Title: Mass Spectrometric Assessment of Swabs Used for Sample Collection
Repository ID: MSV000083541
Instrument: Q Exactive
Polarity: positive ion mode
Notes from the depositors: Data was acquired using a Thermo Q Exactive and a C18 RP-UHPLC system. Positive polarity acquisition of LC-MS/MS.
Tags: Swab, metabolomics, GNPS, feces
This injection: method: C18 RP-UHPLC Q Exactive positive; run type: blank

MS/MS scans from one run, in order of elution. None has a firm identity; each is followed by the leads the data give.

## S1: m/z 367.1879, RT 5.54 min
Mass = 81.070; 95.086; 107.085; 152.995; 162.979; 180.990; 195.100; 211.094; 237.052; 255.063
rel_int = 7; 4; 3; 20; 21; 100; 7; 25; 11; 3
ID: Likely formula C16H31O7P ([M+H]+, ion C16H32O7P+). Class: Organic phosphonic acids and derivatives.
Annotated peaks: 237.052 C8H14O6P+; 180.990 C4H6O6P+; 162.979 C4H4O5P+; 152.995 C3H6O5P+; 95.086 C7H11+; 81.070 C6H9+
Ranked candidates for C16H31O7P [M+H]+: CCCCOC(=O)CC(C(=O)O)P(=O)(OCCCC)OCCCC (in silico), p=7%; CCCCOC(=O)CC(C(=O)OCCCC)P(=O)(OCC)OCC (in silico), p=5%; none of these, p=88%

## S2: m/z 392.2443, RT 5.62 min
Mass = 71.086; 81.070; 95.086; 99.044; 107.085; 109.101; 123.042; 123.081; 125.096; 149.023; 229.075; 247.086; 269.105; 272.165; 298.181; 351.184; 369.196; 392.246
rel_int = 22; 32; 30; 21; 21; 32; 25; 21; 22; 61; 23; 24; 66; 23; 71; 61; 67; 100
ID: Small ions: 125.096 C8H13O+, 123.081 C8H11O+, 109.101 C8H13+, 107.085 C8H11+, 99.044 C5H7O2+, 95.086 C7H11+, 81.070 C6H9+, 71.086 C5H11+. No formula scored well. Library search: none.

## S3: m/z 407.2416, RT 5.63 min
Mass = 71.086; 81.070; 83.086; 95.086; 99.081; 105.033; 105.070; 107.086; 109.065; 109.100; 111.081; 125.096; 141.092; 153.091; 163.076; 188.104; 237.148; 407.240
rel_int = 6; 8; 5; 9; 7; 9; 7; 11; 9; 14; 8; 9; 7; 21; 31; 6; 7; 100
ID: Small ions: 153.091 C9H13O2+, 141.092 C8H13O2+, 125.096 C8H13O+, 111.081 C7H11O+, 109.065 C7H9O+, 107.086 C8H11+, 105.070 C8H9+, 99.081 C6H11O+, 95.086 C7H11+, 83.086 C6H11+, 81.070 C6H9+, 71.086 C5H11+. No formula scored well. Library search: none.

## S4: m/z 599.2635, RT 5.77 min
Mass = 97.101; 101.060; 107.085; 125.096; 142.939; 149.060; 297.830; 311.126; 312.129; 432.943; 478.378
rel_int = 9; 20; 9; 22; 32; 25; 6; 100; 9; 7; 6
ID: Small ions: 125.096 C8H13O+, 107.085 C8H11+, 101.060 C5H9O2+, 97.101 C7H13+. No formula scored well. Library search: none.

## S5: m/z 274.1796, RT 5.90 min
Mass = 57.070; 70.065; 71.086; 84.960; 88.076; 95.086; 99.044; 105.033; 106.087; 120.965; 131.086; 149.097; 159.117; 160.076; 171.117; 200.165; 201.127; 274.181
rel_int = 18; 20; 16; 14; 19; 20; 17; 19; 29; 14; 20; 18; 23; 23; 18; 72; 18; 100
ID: Likely formula C17H23NO2 ([M+H]+, ion C17H24NO2+).
Annotated peaks: 274.181 C17H24NO2+ (precursor); 201.127 C14H17O+ loss of C3H7NO; 171.117 C13H15+; 160.076 C10H10NO+; 159.117 C12H15+; 149.097 C10H13O+; 131.086 C10H11+; 106.087 C4H12NO2+; 105.033 C7H5O+; 99.044 C5H7O2+; 95.086 C7H11+; 88.076 C4H10NO+; 71.086 C5H11+; 70.065 C4H8N+; 57.070 C4H9+

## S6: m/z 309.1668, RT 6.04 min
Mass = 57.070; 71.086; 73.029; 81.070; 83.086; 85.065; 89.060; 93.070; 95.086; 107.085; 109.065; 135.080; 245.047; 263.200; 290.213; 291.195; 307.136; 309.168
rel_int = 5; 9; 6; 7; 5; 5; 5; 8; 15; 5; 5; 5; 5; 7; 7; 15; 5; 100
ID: Ion formula probably C15H26NaO5+. The call may need more than this one scan.
Annotated peaks: 309.168 C15H26NaO5+ (precursor); 135.080 C9H11O+; 109.065 C7H9O+; 107.085 C8H11+; 95.086 C7H11+; 93.070 C7H9+; 89.060 C4H9O2+; 85.065 C5H9O+; 83.086 C6H11+; 81.070 C6H9+; 73.029 C3H5O2+; 71.086 C5H11+; 57.070 C4H9+

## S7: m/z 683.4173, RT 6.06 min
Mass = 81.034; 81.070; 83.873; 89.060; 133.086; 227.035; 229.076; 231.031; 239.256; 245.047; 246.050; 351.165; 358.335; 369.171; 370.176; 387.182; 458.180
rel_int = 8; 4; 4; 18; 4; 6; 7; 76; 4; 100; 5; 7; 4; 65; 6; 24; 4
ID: Small ions: 89.060 C4H9O2+, 81.034 C5H5O+. No formula scored well. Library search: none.

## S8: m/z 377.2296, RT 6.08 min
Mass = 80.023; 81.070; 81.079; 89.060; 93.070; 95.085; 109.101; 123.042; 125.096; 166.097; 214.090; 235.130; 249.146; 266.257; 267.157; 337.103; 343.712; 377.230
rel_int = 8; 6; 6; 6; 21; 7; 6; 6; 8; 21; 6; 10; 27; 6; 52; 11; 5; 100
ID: Likely formula C20H34O5 ([M+Na]+, ion C20H34NaO5+).
Annotated peaks: 377.230 C20H34NaO5+ (precursor); 267.157 C13H24NaO4+; 249.146 C13H22NaO3+; 235.130 C12H20NaO3+; 125.096 C8H13O+; 123.042 C5H8NaO2+; 109.101 C8H13+; 95.085 C7H11+; 93.070 C7H9+; 81.070 C6H9+

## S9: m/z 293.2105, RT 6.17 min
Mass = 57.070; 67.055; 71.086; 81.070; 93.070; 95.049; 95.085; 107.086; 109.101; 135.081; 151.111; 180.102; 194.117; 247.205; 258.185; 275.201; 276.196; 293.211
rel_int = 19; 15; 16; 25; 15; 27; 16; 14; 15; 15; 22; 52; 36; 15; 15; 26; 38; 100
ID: The ion is C18H29O3+.
Annotated peaks: 293.211 C18H29O3+ (precursor); 275.201 C18H27O2+ loss of H2O; 247.205 C17H27O+ loss of CH2O2; 151.111 C10H15O+; 135.081 C9H11O+; 109.101 C8H13+; 107.086 C8H11+; 95.085 C7H11+; 95.049 C6H7O+; 93.070 C7H9+; 81.070 C6H9+; 71.086 C5H11+; 67.055 C5H7+; 57.070 C4H9+

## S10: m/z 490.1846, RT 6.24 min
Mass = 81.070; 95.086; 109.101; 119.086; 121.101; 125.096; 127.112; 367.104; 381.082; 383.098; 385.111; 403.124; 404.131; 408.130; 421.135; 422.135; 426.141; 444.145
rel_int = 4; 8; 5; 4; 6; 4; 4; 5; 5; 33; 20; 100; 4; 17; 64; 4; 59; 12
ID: Likely metal adduct ion.

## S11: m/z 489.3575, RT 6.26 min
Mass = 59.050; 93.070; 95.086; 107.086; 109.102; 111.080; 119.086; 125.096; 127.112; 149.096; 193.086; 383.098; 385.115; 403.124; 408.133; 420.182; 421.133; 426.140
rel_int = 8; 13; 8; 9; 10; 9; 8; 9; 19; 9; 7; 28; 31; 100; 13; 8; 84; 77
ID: Ion formula probably C30H49O5+. Much of the strong signal is not assigned to this ion.

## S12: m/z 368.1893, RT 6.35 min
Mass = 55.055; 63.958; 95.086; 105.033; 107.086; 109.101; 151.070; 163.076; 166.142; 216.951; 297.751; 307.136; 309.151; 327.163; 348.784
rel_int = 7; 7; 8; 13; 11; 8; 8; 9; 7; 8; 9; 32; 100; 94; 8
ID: Tentative formulas, best first: C19H30NO4S+, score 0.68. If right, neutral C19H29NO4S, [M+H]+. Under C19H30NO4S+: main product ions: 327.163 C17H27O4S+, 309.151 C17H25O3S+, 307.136 C17H23O3S+, 163.076 C10H11O2+, 109.101 C8H13+, 107.086 C8H11+, 105.033 C7H5O+, 95.086 C7H11+, 55.055 C4H7+. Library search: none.

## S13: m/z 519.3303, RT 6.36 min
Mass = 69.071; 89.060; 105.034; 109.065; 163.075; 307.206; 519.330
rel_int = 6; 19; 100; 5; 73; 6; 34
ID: Tentative formulas, best first: C30H47O7+, score 0.77. If right, neutral C30H46O7, [M+H]+. Under C30H47O7+: fragment formulas: 163.075 C10H11O2+, 109.065 C7H9O+, 105.034 C7H5O+, 69.071 C5H9+. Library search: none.

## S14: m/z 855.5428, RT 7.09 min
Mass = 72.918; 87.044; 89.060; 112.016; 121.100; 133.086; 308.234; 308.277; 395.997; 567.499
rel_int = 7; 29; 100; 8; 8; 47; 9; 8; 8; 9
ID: Small ions: 133.086 C6H13O3+, 89.060 C4H9O2+, 87.044 C4H7O2+. No formula scored well. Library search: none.

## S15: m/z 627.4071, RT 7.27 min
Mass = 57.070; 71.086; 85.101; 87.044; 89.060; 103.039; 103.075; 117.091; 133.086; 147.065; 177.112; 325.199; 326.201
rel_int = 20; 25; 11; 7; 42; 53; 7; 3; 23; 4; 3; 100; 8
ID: Ion formula probably C32H60NaO10+.
Annotated peaks: 325.199 C16H30NaO5+; 133.086 C6H13O3+; 103.075 C5H11O2+; 103.039 C4H7O3+; 89.060 C4H9O2+; 87.044 C4H7O2+; 85.101 C6H13+; 71.086 C5H11+; 57.070 C4H9+

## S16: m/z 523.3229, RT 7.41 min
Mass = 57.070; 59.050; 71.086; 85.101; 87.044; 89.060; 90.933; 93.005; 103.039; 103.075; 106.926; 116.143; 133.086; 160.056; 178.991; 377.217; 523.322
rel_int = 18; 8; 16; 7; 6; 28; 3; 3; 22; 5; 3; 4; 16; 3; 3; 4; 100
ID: Small ions: 133.086 C6H13O3+, 116.143 C7H18N+, 103.075 C5H11O2+, 103.039 C4H7O3+, 89.060 C4H9O2+, 87.044 C4H7O2+, 85.101 C6H13+, 71.086 C5H11+, 59.050 C3H7O+, 57.070 C4H9+. Tentative formulas, best first: C24H47N2O10+, score 0.25. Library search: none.

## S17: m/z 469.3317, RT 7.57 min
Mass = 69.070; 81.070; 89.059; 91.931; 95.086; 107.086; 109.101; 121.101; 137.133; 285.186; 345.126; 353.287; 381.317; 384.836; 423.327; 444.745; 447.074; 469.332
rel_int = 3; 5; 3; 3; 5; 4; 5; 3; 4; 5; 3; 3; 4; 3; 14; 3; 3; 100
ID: Ion formula probably C30H45O4+.
Annotated peaks: 469.332 C30H45O4+ (precursor); 423.327 C29H43O2+ loss of CH2O2; 137.133 C10H17+; 121.101 C9H13+; 109.101 C8H13+; 107.086 C8H11+; 95.086 C7H11+; 81.070 C6H9+; 69.070 C5H9+

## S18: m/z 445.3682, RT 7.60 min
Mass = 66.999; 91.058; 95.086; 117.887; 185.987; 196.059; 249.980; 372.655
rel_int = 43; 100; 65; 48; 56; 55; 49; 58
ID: The ion is C29H49O3+. A better scan would help confirm this.

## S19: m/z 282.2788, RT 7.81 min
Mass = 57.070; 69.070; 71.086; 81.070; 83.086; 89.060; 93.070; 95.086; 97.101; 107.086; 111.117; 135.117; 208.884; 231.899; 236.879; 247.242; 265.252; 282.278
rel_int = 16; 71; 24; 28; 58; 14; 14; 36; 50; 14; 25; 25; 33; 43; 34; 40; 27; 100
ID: Ion formula probably C18H36NO+.
Annotated peaks: 282.278 C18H36NO+ (precursor); 265.252 C18H33O+ loss of NH3; 247.242 C18H31+ loss of H2O + NH3; 135.117 C10H15+; 111.117 C8H15+; 107.086 C8H11+; 97.101 C7H13+; 95.086 C7H11+; 93.070 C7H9+; 83.086 C6H11+; 81.070 C6H9+; 71.086 C5H11+; 69.070 C5H9+; 57.070 C4H9+

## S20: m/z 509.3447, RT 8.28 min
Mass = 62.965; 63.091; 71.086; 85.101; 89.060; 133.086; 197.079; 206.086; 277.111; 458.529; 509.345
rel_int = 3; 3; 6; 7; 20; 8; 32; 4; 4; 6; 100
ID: Likely formula C27H50O7 ([M+Na]+, ion C27H50NaO7+). A better scan would help confirm this.
Annotated peaks: 509.345 C27H50NaO7+ (precursor); 197.079 C8H14NaO4+; 85.101 C6H13+; 71.086 C5H11+

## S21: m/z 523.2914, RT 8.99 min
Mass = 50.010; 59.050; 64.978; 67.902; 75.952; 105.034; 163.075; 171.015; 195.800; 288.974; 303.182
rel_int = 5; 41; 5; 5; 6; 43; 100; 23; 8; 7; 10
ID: Small ions: 59.050 C3H7O+. Tentative formulas, best first: C29H39N4O5+, score 0.13. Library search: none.
